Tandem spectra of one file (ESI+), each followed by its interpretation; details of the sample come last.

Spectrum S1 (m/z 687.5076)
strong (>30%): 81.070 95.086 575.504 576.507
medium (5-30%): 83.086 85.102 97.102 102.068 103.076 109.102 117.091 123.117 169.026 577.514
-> Tentative formulas, best first: C37H72N2O7P+ (75% of fragment height). Low-mass fragments fit 123.117 C9H15+, 117.091 C6H13O2+, 95.086 C7H11+, 83.086 C6H11+, 81.070 C6H9+. Elutes at 354 s.

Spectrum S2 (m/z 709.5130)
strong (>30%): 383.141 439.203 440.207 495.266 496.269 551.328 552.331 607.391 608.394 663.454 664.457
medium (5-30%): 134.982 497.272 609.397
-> Not annotated. Elutes at 357 s.

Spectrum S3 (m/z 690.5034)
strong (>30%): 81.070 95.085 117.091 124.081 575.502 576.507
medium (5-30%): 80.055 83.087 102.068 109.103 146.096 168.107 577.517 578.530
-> Low-mass fragments fit 117.091 C6H13O2+, 95.085 C7H11+, 81.070 C6H9+. Elutes at 360 s.

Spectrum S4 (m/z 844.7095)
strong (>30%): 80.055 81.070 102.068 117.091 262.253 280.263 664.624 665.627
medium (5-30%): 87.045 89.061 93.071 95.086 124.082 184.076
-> Low-mass fragments fit 117.091 C6H13O2+, 95.086 C7H11+, 81.070 C6H9+. Elutes at 367 s.

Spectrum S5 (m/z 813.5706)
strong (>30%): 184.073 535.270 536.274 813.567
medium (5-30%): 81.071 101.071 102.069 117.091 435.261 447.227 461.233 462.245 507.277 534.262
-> Low-mass fragments fit 117.091 C6H13O2+, 101.071 C4H9N2O+. Elutes at 375 s.

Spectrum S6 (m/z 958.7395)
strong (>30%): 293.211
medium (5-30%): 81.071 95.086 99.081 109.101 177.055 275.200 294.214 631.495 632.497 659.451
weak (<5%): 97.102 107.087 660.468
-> Low-mass fragments fit 109.101 C8H13+, 99.081 C6H11O+, 95.086 C7H11+. Elutes at 377 s.

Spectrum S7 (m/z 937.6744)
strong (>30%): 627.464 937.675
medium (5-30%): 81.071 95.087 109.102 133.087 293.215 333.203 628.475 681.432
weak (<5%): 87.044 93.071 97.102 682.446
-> Low-mass fragments fit 87.044 C4H7O2+. Elutes at 377 s.

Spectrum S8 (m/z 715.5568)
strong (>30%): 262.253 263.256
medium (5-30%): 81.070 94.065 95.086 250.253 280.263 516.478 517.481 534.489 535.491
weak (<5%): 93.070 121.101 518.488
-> Tentatively the lipid HexCer 34:2;O3 (C40H75NO9, [M+H]+). What was isolated is the M+1 isotope of that ion. Elutes at 380 s.

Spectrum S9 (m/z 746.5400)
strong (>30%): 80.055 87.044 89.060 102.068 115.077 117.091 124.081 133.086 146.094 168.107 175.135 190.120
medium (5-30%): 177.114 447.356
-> Low-mass fragments fit 133.086 C6H13O3+, 117.091 C6H13O2+, 89.060 C4H9O2+, 87.044 C4H7O2+. Elutes at 384 s.

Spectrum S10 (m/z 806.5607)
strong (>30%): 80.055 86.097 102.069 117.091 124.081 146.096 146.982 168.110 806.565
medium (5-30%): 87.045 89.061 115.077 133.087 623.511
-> Low-mass fragments fit 117.091 C6H13O2+. Elutes at 392 s.

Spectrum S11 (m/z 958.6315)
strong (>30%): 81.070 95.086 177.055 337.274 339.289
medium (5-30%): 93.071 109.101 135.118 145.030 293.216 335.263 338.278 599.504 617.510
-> Low-mass fragments fit 109.101 C8H13+, 95.086 C7H11+, 81.070 C6H9+. Elutes at 401 s.

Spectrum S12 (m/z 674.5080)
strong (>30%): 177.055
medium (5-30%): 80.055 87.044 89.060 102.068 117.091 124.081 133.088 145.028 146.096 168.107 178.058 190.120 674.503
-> Low-mass fragments fit 117.091 C6H13O2+, 89.060 C4H9O2+, 87.044 C4H7O2+. Elutes at 405 s.

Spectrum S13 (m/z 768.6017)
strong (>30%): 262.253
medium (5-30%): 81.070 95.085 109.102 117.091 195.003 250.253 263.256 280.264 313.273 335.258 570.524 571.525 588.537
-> Tentatively the lipid HexCer 38:3;O3 (C44H81NO9, [M+H]+). This scan alone may not settle the call. Elutes at 408 s.
Assigned peaks: 588.537 = C38H70NO3+ | 570.524 = C38H68NO2+ | 335.258 = C21H35O3+ | 313.273 = C19H37O3+ | 280.264 = C18H34NO+ | 262.253 = C18H32N+ | 250.253 = C17H32N+ | 117.091 = C6H13O2+ | 95.085 = C7H11+ | 81.070 = C6H9+

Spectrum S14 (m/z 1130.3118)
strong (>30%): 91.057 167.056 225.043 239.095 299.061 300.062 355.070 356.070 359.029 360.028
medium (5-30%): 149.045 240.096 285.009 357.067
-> Reads as siloxane background ion. Elutes at 410 s.

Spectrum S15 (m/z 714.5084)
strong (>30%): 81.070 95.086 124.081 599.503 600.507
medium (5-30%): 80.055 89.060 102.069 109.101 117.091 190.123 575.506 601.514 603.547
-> Ion formula probably C39H73NO8P+. Elutes at 412 s.
Assigned peaks: 190.123 = C12H16NO+ | 117.091 = C6H13O2+ | 109.101 = C8H13+ | 95.086 = C7H11+ | 81.070 = C6H9+

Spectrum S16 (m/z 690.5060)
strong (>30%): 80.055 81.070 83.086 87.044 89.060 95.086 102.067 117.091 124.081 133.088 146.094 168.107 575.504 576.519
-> Ion formula C37H73NO8P+; adduct and structure open. Likely class: Glycerophospholipids. This scan alone may not settle the call. Elutes at 417 s.
Assigned peaks: 117.091 = C6H13O2+ | 95.086 = C7H11+ | 87.044 = C4H7O2+ | 83.086 = C6H11+ | 81.070 = C6H9+

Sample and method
Species: Zea mays
Acquired on: Q-Exactive
Preparation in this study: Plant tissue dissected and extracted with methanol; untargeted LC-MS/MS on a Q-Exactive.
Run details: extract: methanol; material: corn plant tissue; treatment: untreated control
Dataset: Corn-Bacillus Interaction V
